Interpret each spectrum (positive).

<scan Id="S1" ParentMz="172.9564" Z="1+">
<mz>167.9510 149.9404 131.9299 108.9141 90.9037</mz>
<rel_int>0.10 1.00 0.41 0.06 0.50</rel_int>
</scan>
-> Likely inorganic or metal-containing ion. Eluted at 3.6 min.

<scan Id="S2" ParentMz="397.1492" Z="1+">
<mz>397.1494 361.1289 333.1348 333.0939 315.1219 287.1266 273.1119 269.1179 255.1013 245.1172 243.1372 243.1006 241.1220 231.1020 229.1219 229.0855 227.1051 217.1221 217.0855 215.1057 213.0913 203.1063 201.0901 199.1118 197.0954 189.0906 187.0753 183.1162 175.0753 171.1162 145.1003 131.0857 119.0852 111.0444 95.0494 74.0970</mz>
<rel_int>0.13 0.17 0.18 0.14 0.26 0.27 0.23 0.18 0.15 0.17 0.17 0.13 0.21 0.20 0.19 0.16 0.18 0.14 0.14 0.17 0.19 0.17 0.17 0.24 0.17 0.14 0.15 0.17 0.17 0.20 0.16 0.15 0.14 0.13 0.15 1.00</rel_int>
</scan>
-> Likely formula C19H24O9 ([M+H]+, ion C19H25O9+). Eluted at 3.6 min.
Assigned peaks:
  95.0494 C6H7O+
  111.0444 C6H7O2+
  119.0852 C9H11+
  131.0857 C10H11+
  175.0753 C11H11O2+
  187.0753 C12H11O2+
  189.0906 C12H13O2+
  199.1118 C14H15O+
  203.1063 C13H15O2+
  213.0913 C14H13O2+
  217.0855 C13H13O3+
  217.1221 C14H17O2+
  229.0855 C14H13O3+
  229.1219 C15H17O2+
  231.1020 C14H15O3+
  241.1220 C16H17O2+
  245.1172 C15H17O3+
  255.1013 C16H15O3+
  269.1179 C17H17O3+
  273.1119 C16H17O4+
  333.1348 C18H21O6+ (CH2O2 + H2O lost)
  361.1289 C19H21O7+ (2 H2O lost)
  397.1494 precursor

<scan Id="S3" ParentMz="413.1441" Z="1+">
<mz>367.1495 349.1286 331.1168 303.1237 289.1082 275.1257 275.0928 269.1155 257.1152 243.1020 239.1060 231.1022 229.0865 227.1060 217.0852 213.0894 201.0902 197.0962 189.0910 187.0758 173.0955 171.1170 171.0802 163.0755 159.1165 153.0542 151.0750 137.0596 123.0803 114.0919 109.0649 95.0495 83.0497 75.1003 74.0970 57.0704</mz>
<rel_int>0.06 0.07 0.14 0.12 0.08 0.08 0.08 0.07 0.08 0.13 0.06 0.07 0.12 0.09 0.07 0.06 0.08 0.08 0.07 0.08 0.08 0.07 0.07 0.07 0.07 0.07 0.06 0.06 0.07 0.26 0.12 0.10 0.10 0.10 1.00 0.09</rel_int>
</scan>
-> Composition C19H25O10+; not identified further. This scan alone may not settle the call. Much of the strong signal is not assigned to this ion. Eluted at 3.7 min.

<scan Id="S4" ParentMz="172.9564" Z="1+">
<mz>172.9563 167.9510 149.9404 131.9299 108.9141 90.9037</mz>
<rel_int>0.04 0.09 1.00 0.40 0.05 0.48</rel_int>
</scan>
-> Likely inorganic or metal-containing ion. Eluted at 3.7 min.

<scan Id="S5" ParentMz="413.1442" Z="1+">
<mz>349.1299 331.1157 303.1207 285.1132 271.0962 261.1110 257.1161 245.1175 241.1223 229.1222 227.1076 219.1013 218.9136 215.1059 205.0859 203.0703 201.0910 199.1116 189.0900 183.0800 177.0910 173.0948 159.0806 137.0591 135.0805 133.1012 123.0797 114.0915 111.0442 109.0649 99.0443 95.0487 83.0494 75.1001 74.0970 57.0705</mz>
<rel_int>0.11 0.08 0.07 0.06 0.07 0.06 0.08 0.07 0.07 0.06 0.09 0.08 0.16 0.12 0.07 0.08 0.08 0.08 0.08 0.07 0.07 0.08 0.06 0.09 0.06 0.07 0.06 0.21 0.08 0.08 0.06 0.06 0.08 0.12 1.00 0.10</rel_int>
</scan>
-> Likely formula C19H24O10 ([M+H]+, ion C19H25O10+). Much of the strong signal is not assigned to this ion. Eluted at 3.8 min.

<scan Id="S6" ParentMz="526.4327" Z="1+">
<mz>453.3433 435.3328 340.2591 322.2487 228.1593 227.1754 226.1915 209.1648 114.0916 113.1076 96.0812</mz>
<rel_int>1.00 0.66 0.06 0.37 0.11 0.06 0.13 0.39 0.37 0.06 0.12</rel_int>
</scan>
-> Fragments with one fitting formula: 114.0916 C6H12NO+, 113.1076 C6H13N2+, 96.0812 C6H10N+. Eluted at 3.8 min.

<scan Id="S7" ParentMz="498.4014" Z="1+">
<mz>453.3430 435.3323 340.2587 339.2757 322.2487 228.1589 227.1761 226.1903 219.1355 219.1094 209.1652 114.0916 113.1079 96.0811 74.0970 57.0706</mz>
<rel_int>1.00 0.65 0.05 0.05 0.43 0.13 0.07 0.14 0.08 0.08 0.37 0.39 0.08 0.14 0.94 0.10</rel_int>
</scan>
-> Fragments with one fitting formula: 114.0916 C6H12NO+, 113.1079 C6H13N2+, 96.0811 C6H10N+, 74.0970 C4H12N+. Eluted at 3.8 min.

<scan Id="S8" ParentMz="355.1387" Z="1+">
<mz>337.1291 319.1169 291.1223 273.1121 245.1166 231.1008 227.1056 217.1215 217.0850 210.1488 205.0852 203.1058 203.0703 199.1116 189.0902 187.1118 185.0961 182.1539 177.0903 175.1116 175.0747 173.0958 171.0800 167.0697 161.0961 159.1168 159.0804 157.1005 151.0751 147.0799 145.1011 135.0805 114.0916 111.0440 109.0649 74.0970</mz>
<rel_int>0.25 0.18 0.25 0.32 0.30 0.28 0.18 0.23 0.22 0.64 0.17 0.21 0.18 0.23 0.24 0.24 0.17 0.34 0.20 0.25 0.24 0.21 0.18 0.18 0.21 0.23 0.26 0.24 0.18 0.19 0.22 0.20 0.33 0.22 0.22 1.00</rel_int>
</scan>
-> Composition C17H23O8+; not identified further. Another ion of the same compound would help confirm this. Eluted at 3.9 min.

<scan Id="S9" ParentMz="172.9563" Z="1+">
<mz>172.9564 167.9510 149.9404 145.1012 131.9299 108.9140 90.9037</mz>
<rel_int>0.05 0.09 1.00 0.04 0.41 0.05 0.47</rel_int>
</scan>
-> Likely inorganic or metal-containing ion. Eluted at 3.9 min.

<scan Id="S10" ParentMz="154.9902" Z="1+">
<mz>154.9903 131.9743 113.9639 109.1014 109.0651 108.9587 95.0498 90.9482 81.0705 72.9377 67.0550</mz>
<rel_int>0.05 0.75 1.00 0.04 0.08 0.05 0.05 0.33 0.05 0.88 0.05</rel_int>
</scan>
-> Likely inorganic or metal-containing ion. Eluted at 4.0 min.

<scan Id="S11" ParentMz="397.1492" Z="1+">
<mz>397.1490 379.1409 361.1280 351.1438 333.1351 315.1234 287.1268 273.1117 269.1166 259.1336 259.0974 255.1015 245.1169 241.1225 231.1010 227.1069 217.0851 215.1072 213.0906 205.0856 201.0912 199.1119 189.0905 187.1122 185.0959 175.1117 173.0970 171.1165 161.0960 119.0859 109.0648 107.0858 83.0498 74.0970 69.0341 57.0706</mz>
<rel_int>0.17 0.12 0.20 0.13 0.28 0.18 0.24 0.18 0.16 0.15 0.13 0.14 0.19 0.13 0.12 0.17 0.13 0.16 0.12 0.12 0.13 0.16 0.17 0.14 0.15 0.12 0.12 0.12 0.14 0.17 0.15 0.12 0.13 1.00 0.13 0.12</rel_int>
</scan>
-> Likely formula C19H24O9 ([M+H]+, ion C19H25O9+). Eluted at 4.1 min.
Assigned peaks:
  57.0706 C4H9+
  69.0341 C4H5O+
  83.0498 C5H7O+
  107.0858 C8H11+
  109.0648 C7H9O+
  119.0859 C9H11+
  161.0960 C11H13O+
  171.1165 C13H15+
  173.0970 C12H13O+
  175.1117 C12H15O+
  185.0959 C13H13O+
  187.1122 C13H15O+
  189.0905 C12H13O2+
  199.1119 C14H15O+
  201.0912 C13H13O2+
  205.0856 C12H13O3+
  213.0906 C14H13O2+
  215.1072 C14H15O2+
  227.1069 C15H15O2+
  241.1225 C16H17O2+
  245.1169 C15H17O3+
  255.1015 C16H15O3+
  259.0974 C15H15O4+
  259.1336 C16H19O3+
  315.1234 C18H19O5+ (CH6O4 lost)
  351.1438 C18H23O7+ (CH2O2 lost)
  361.1280 C19H21O7+ (2 H2O lost)
  397.1490 precursor

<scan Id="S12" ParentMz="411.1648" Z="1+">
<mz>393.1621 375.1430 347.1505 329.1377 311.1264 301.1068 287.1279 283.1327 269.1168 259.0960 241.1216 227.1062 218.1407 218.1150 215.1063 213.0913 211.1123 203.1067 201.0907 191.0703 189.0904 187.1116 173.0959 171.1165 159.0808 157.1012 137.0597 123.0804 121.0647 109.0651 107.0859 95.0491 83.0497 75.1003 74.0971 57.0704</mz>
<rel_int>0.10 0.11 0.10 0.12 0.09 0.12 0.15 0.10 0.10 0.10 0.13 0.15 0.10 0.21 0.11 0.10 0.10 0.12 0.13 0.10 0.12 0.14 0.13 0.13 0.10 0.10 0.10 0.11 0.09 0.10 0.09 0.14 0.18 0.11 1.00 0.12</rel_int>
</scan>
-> Likely formula C20H26O9 ([M+H]+, ion C20H27O9+). Eluted at 4.1 min.
Assigned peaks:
  57.0704 C4H9+
  83.0497 C5H7O+
  95.0491 C6H7O+
  107.0859 C8H11+
  109.0651 C7H9O+
  121.0647 C8H9O+
  123.0804 C8H11O+
  137.0597 C8H9O2+
  157.1012 C12H13+
  159.0808 C11H11O+
  171.1165 C13H15+
  173.0959 C12H13O+
  187.1116 C13H15O+
  191.0703 C11H11O3+
  201.0907 C13H13O2+
  203.1067 C13H15O2+
  211.1123 C15H15O+
  213.0913 C14H13O2+
  215.1063 C14H15O2+
  227.1062 C15H15O2+
  283.1327 C18H19O3+
  287.1279 C17H19O4+
  301.1068 C17H17O5+
  347.1505 C19H23O6+ (CH2O2 + H2O lost)

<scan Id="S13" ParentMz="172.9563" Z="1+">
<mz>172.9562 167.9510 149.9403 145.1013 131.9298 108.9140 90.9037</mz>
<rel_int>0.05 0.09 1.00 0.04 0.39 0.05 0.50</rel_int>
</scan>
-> Likely inorganic or metal-containing ion. Eluted at 4.2 min.

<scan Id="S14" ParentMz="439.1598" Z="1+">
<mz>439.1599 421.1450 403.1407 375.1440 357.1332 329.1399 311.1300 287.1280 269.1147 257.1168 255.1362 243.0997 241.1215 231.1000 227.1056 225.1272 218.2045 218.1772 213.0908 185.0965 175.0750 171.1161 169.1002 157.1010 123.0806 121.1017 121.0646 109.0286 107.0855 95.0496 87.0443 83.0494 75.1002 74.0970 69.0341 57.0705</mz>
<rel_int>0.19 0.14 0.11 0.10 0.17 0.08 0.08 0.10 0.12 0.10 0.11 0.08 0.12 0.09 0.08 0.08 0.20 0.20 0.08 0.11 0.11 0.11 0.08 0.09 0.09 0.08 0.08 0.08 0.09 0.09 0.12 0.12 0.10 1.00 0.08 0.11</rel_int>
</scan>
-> Best ion formula, uncertain: C21H27O10+. This scan alone may not settle the call. Eluted at 4.2 min.

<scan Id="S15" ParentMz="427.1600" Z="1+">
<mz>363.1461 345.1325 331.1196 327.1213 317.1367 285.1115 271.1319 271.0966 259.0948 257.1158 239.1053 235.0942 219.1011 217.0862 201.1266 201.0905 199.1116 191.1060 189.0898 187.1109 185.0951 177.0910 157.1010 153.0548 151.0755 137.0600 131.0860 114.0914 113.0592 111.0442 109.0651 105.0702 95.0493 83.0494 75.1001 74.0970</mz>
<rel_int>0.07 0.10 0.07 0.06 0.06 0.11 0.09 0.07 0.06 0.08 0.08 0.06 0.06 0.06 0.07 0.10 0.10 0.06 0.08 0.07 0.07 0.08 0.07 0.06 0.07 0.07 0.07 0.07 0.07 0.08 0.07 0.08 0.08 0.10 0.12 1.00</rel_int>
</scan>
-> Composition C20H27O10+; not identified further. Another ion of the same compound would help confirm this. Much of the strong signal is not assigned to this ion. Eluted at 4.2 min.

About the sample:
Source given for the study: environmental samples
Acquired on: Q Exactive
Material: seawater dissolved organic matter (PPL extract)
Setting: shipboard incubation experiment
Method: LC-MS/MS positive mode, Q Exactive
Dataset: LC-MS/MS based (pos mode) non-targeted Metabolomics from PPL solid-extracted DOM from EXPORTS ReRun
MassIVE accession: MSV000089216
